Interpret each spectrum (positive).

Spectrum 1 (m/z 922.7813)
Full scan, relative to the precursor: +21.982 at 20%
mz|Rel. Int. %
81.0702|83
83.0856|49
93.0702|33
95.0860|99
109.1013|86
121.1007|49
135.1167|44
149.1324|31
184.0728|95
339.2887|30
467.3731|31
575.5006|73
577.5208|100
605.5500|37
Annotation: Small ions: 149.1324 C11H17+, 135.1167 C10H15+, 121.1007 C9H13+, 109.1013 C8H13+, 95.0860 C7H11+, 93.0702 C7H9+, 83.0856 C6H11+, 81.0702 C6H9+. No confident formula. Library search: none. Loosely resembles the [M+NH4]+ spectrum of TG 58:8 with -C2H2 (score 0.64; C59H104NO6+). RT = 16.5 min CE 25.

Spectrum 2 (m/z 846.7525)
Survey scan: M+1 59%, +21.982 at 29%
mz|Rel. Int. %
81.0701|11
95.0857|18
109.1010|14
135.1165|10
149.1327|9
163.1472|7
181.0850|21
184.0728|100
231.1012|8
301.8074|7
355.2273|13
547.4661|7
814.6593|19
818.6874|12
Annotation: Small ions: 149.1327 C11H17+, 135.1165 C10H15+, 109.1010 C8H13+, 95.0857 C7H11+, 81.0701 C6H9+. No confident formula. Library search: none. RT = 16.5 min CE 25.

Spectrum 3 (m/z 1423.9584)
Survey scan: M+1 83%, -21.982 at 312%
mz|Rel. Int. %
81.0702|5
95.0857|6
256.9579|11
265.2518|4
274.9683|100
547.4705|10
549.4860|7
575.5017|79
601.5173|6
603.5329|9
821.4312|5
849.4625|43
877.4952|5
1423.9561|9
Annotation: Best ion formula, uncertain: C77H142NaO17P2+. Some main peaks are unassigned, so the spectrum may be mixed. RT = 16.5 min CE 25.

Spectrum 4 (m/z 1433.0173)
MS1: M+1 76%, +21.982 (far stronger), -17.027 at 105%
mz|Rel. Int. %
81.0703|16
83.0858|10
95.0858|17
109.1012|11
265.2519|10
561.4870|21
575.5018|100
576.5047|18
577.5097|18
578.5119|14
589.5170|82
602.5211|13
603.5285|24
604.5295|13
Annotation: Small ions: 109.1012 C8H13+, 95.0858 C7H11+, 83.0858 C6H11+, 81.0703 C6H9+. No confident formula. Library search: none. RT = 16.5 min CE 25.

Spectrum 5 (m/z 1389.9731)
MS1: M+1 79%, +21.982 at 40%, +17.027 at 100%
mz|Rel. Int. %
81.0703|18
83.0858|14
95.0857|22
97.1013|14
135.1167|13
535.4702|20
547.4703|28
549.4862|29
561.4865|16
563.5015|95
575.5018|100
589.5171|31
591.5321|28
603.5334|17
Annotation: Small ions: 135.1167 C10H15+, 97.1013 C7H13+, 95.0857 C7H11+, 83.0858 C6H11+, 81.0703 C6H9+. No confident formula. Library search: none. RT = 16.5 min CE 25.

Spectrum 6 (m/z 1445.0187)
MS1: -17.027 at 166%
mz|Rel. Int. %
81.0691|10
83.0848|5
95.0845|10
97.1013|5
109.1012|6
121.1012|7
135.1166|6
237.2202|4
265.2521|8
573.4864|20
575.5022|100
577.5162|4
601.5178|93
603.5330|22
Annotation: Ion formula C79H148NO17P2+; adduct and structure open. Some main peaks are unassigned, so the spectrum may be mixed. RT = 16.5 min CE 25.

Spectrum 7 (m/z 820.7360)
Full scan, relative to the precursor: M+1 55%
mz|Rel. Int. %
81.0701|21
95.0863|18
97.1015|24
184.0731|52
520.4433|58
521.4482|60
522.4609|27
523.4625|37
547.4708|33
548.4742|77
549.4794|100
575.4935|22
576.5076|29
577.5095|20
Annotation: Small ions: 97.1015 C7H13+, 81.0701 C6H9+. No confident formula. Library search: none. RT = 16.5 min CE 25.

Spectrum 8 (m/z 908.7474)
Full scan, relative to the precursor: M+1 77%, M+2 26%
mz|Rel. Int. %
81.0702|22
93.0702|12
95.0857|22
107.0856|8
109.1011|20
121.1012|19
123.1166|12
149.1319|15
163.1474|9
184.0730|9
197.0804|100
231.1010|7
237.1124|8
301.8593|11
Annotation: Small ions: 123.1166 C9H15+, 121.1012 C9H13+, 109.1011 C8H13+, 107.0856 C8H11+, 95.0857 C7H11+, 93.0702 C7H9+, 81.0702 C6H9+. No confident formula. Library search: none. RT = 16.5 min CE 25.

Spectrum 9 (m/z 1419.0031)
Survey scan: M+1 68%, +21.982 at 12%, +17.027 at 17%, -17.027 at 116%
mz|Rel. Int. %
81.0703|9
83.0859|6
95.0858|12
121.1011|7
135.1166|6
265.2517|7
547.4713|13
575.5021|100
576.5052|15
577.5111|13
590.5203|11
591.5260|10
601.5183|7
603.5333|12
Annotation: Ion formula C77H146NO17P2+; adduct and structure open. Some main peaks are unassigned, so the spectrum may be mixed. RT = 16.6 min CE 25.

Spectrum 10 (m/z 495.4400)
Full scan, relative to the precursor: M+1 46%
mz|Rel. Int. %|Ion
81.0703|12|C6H9+
83.0858|9|C6H11+
85.1015|13|C6H13+
95.0857|25|C7H11+
97.1014|7|C7H13+
109.1012|19|C8H13+
111.1170|4|C8H15+
123.1168|9|C9H15+
183.1741|9|C12H23O+
211.2052|8|C14H27O+
239.2369|4|C16H31O+
383.1394|8|
439.2027|13|
495.4394|100|C31H59O4+ precursor
Annotation: Best ion formula, uncertain: C31H59O4+. This scan alone may not settle the call. RT = 16.6 min CE 25.

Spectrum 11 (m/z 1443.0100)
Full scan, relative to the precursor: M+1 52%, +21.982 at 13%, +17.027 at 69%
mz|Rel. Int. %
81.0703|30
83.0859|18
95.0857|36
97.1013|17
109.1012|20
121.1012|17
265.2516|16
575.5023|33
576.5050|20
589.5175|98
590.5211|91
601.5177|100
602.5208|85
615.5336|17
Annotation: Small ions: 121.1012 C9H13+, 109.1012 C8H13+, 97.1013 C7H13+, 95.0857 C7H11+, 83.0859 C6H11+, 81.0703 C6H9+. No confident formula. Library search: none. RT = 16.6 min CE 25.

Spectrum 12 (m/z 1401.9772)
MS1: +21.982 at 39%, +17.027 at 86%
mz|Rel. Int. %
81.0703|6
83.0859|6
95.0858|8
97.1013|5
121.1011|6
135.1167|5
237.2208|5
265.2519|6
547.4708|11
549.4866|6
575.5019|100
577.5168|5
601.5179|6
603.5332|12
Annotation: Best ion formula, uncertain: C77H143O17P2+. Some main peaks are unassigned, so the spectrum may be mixed. RT = 16.6 min CE 25.

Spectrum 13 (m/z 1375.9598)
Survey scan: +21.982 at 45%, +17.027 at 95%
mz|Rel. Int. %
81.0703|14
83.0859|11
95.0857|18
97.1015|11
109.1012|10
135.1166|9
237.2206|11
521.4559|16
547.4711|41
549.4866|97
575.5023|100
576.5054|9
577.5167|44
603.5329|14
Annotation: Ion formula C75H141O17P2+; adduct and structure open. Some main peaks are unassigned, so the spectrum may be mixed. RT = 16.6 min CE 25.

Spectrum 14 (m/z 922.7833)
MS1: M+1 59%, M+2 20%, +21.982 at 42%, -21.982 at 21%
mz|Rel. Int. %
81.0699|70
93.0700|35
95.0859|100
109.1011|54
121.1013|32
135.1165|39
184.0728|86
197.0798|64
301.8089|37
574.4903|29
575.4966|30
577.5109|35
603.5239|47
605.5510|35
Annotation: Small ions: 135.1165 C10H15+, 121.1013 C9H13+, 109.1011 C8H13+, 95.0859 C7H11+, 93.0700 C7H9+, 81.0699 C6H9+. No confident formula. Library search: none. RT = 16.6 min CE 25.

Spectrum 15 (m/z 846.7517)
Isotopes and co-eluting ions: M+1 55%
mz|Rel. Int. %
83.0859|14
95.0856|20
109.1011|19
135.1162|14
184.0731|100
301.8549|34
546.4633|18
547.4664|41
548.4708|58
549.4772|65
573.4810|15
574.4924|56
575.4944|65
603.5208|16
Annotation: Small ions: 109.1011 C8H13+, 95.0856 C7H11+, 83.0859 C6H11+. No confident formula. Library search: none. RT = 16.6 min CE 25.

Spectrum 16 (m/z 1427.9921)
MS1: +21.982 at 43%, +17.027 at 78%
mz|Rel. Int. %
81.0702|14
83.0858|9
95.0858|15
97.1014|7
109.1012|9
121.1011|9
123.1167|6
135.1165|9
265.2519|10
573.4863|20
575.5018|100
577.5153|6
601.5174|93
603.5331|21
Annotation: Ion formula C79H145O17P2+; adduct and structure open. Some main peaks are unassigned, so the spectrum may be mixed. RT = 16.6 min CE 25.

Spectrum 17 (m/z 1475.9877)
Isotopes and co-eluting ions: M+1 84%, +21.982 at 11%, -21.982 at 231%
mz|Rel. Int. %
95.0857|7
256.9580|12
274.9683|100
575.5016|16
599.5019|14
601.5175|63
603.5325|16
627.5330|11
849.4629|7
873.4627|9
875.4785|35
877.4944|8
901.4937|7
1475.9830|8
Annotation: Ion formula C81H146NaO17P2+; adduct and structure open. Another ion of the same compound would help confirm this. Some main peaks are unassigned, so the spectrum may be mixed. RT = 16.6 min CE 25.

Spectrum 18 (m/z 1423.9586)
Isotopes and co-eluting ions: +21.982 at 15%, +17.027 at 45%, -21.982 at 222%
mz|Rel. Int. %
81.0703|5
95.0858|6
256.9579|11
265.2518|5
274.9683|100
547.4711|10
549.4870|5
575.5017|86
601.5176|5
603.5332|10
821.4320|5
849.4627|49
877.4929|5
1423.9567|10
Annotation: Best ion formula, uncertain: C77H142NaO17P2+. Some main peaks are unassigned, so the spectrum may be mixed. RT = 16.6 min CE 25.

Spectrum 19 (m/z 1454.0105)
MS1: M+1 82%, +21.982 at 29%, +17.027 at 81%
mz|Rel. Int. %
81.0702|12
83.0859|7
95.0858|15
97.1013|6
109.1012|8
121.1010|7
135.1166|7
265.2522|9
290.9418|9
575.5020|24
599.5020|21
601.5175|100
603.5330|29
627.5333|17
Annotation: Ion formula C81H147O17P2+; adduct and structure open. Some main peaks are unassigned, so the spectrum may be mixed. RT = 16.6 min CE 25.

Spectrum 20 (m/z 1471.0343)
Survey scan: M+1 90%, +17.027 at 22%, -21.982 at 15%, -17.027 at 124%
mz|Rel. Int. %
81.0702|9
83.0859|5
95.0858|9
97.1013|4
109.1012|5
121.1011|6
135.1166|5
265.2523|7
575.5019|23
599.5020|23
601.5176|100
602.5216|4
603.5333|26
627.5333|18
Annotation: Ion formula C81H150NO17P2+; adduct and structure open. Some main peaks are unassigned, so the spectrum may be mixed. RT = 16.6 min CE 25.

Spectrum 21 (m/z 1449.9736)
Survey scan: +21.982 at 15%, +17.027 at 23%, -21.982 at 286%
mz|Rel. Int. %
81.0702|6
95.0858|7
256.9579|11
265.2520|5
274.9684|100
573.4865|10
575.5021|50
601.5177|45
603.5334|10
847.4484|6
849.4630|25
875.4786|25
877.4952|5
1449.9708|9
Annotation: Best ion formula, uncertain: C79H144NaO17P2+. Some main peaks are unassigned, so the spectrum may be mixed. RT = 16.6 min CE 25.

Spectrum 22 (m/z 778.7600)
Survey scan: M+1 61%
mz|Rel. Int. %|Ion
256.2629|9|C16H34NO+
266.2835|13|C18H36N+
284.2942|20|C18H38NO+
302.3046|10|C18H40NO2+
494.4913|2|
504.5130|10|C34H66NO+
522.5233|100|C34H68NO2+
540.5338|28|C34H70NO3+
760.7520|18|C50H98NO3+
Annotation: Likely formula C50H99NO4 ([M+H]+, ion C50H100NO4+). Likely class: Fatty Acyls. RT = 16.7 min CE 25.
Candidates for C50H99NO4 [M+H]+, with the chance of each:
CCCCCCCCCCCCCCCC(=O)NC(COC(=O)CCCCCCCCCCCCCCC)C(O)CCCCCCCCCCCCCCC (in silico) 0.20
other 0.80

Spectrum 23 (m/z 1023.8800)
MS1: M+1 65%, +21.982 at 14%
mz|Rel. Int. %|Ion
86.0968|4|C5H12N+
184.0728|100|C5H15NO4P+
Annotation: Tentatively CCCCCCCCC=CCCCCCC(=O)NC(COP(=O)([O-])OCC[N+](C)(C)C)C(C=CCCCCCCCCCCC)OC(=O)CCCCCCCCCCCCCCCCCCCCCCC or a related isomer (C61H119N2O7P, [M+H]+). RT = 16.7 min CE 25.

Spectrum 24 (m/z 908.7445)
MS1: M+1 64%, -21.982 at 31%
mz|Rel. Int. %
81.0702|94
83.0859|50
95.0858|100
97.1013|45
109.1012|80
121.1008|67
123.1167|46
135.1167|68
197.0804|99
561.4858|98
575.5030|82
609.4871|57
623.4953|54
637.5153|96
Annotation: Small ions: 135.1167 C10H15+, 123.1167 C9H15+, 121.1008 C9H13+, 109.1012 C8H13+, 97.1013 C7H13+, 95.0858 C7H11+, 83.0859 C6H11+, 81.0702 C6H9+. No confident formula. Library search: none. RT = 16.7 min CE 25.

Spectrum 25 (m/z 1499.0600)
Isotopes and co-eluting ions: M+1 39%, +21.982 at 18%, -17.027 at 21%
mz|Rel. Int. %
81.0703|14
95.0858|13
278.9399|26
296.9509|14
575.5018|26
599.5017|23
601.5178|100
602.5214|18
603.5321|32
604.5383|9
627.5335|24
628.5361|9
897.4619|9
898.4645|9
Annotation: Best ion formula, uncertain: C83H154NO17P2+. Some main peaks are unassigned, so the spectrum may be mixed. RT = 16.7 min CE 25.

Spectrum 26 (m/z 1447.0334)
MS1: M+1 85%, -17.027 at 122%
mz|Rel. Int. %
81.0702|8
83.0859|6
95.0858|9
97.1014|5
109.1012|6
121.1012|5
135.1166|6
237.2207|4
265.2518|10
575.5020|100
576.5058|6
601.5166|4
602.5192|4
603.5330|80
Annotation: Ion formula C79H150NO17P2+; adduct and structure open. Some main peaks are unassigned, so the spectrum may be mixed. RT = 16.7 min CE 25.

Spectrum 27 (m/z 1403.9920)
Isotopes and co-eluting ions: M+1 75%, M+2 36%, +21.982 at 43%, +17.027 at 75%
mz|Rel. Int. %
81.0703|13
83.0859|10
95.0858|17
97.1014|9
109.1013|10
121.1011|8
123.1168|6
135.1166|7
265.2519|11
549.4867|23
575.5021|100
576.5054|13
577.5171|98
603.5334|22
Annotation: Ion formula C77H145O17P2+; adduct and structure open. Some main peaks are unassigned, so the spectrum may be mixed. RT = 16.7 min CE 25.

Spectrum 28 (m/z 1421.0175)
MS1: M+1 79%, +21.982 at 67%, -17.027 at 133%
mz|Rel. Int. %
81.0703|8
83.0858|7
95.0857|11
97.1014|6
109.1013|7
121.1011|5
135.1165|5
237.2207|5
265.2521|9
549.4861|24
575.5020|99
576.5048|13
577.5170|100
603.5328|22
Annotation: Ion formula C77H148NO17P2+; adduct and structure open. Some main peaks are unassigned, so the spectrum may be mixed. RT = 16.7 min CE 25.

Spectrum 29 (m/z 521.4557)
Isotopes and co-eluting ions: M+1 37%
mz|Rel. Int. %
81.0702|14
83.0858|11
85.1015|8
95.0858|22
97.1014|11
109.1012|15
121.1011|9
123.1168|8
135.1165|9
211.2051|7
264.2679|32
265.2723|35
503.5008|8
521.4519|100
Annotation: Small ions: 135.1165 C10H15+, 123.1168 C9H15+, 121.1011 C9H13+, 109.1012 C8H13+, 97.1014 C7H13+, 95.0858 C7H11+, 85.1015 C6H13+, 83.0858 C6H11+, 81.0702 C6H9+. No confident formula. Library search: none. RT = 16.7 min CE 25.

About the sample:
Organism: Homo sapiens
Acquired on: ABI Sciex 6600 TripleTOF
Study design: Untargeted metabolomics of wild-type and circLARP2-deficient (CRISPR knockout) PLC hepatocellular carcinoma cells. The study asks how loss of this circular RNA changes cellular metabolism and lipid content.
Genotype: circLARP2 knockout
Strain: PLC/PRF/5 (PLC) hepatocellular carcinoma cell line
Material: Cultured cells
Run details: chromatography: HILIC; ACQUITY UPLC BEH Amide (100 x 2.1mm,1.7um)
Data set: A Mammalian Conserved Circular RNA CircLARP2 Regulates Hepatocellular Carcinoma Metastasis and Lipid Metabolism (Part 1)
